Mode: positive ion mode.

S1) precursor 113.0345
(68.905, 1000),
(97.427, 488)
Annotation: Ion formula C4H5N2O2+; adduct and structure open. A better scan would help confirm this. Much of the strong signal is not assigned to this ion. The spectrum may be mixed. Observed at 85 s. Collision energy 30.

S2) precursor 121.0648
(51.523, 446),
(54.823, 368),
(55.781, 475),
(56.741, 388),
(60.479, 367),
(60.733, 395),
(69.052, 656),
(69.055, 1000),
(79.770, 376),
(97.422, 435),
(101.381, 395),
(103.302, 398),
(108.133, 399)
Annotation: Best ion formula, uncertain: C8H9O+. Much of the strong signal is not assigned to this ion. The spectrum may be mixed. Observed at 86 s. Collision energy 30.

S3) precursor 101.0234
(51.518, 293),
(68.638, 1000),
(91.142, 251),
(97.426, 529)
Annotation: Best ion formula, uncertain: C4H5O3+. Possibly formed in the source. Much of the strong signal is not assigned to this ion. Observed at 86 s. Collision energy 30.

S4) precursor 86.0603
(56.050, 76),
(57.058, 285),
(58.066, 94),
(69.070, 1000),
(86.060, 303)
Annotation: C4H8NO+; most likely C4H7NO as [M+H]+. No structure assigned. The spectrum may be mixed. Observed at 86 s. Collision energy 30.

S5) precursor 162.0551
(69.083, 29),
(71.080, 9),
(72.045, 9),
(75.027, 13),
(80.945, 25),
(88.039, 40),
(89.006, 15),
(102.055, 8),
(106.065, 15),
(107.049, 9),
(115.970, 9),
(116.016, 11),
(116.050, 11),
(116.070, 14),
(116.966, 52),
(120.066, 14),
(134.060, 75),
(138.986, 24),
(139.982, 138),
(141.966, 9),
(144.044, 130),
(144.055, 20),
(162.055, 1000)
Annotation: Best ion formula, uncertain: C9H8NO2+. Observed at 87 s. Collision energy 30.

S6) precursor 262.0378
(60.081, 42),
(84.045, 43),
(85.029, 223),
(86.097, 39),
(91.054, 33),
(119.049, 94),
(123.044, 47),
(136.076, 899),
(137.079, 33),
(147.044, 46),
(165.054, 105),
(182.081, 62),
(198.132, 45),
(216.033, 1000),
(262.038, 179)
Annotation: Likely tyrosine O-sulfate, NC(Cc1ccc(OS(=O)(=O)O)cc1)C(=O)O (C9H11NO6S, [M+H]+). Likely class: Carboxylic acids and derivatives. Confidence 0.75. Observed at 87 s. Collision energy 30.
Chance of each structure for C9H11NO6S [M+H]+: 75% tyrosine O-sulfate, NC(Cc1ccc(OS(=O)(=O)O)cc1)C(=O)O; 25% other
Annotated peaks: m/z 84.045 C4H6NO+; m/z 85.029 C4H5O2+; m/z 119.049 C8H7O+; m/z 123.044 C7H7O2+; m/z 136.076 C8H10NO+ tyrosine immonium; m/z 165.054 C9H9O3+ (loss of H3NO3S); m/z 182.081 C9H12NO3+ (piece *Oc1ccc(CC(N)C(=O)O)cc1); m/z 216.033 C8H10NO4S+ (loss of CH2O2); m/z 262.038 C9H12NO6S+ (precursor)

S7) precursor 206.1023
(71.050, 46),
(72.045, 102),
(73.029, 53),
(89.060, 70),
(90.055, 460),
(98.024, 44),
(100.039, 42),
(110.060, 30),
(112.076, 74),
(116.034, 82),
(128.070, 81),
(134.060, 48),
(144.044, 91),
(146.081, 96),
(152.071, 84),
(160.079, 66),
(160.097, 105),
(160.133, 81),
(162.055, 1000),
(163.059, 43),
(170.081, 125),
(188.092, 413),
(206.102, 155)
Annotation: C8H16NO5+; most likely C8H15NO5 as [M+H]+. No structure assigned. Confidence 0.99. Observed at 87 s. Collision energy 30.
Chance of each structure for C8H15NO5 [M+H]+: 21% 3-[(2,3-dihydroxy-3-methylbutanoyl)amino]propanoic acid, CC(C)(O)C(O)C(=O)NCCC(=O)O; 79% other
Annotated peaks: m/z 71.050 C4H7O+; m/z 72.045 C3H6NO+; m/z 73.029 C3H5O2+; m/z 89.060 C4H9O2+; m/z 90.055 C3H8NO2+; m/z 98.024 C4H4NO2+; m/z 100.039 C4H6NO2+; m/z 112.076 C6H10NO+ (loss of C2H6O4); m/z 116.034 C4H6NO3+ (loss of C4H10O2); m/z 128.070 C6H10NO2+ (loss of C2H6O3); m/z 134.060 C8H8NO+ (loss of H8O4); m/z 146.081 C6H12NO3+ (loss of C2H4O2); m/z 152.071 C8H10NO2+ (loss of 3 H2O); m/z 160.097 C7H14NO3+ (loss of CH2O2); m/z 170.081 C8H12NO3+ (loss of 2 H2O); m/z 188.092 C8H14NO4+ (loss of H2O); m/z 206.102 C8H16NO5+ (precursor)

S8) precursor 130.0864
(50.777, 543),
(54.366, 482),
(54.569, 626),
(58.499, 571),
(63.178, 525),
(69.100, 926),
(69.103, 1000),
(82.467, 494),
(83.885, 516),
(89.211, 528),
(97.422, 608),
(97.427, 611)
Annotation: Ion formula C6H12NO2+; adduct and structure open. Much of the strong signal is not assigned to this ion. Observed at 88 s. Collision energy 30.

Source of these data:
Acquired on: Thermo Scientific Q Exactive Plus
